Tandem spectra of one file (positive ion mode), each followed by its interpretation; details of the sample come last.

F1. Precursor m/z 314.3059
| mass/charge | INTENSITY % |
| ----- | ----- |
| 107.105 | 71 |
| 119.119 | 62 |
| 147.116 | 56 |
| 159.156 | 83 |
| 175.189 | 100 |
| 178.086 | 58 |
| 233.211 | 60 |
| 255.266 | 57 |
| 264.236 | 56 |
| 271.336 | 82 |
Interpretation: Ion formula probably C19H40NO2+. Some main peaks are unassigned, so the spectrum may be mixed. Elutes at 511 s.

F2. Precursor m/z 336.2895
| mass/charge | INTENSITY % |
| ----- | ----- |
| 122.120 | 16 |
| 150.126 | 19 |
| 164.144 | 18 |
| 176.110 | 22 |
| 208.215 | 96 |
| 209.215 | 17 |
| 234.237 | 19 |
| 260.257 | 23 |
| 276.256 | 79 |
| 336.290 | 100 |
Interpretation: Ion formula probably C21H38NO2+. Some main peaks are unassigned, so the spectrum may be mixed. Elutes at 272 s.

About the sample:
The study covers: Acropora, Porites
MS platform: maXis
Setting: Vostok island
Method: maXis qTOF positive mode
Extract: 70% methanol
Transect sample: D
Material: coral or algae tissue disc
Data set: Southern Line Islands Coral Interactions metabolome
Accession: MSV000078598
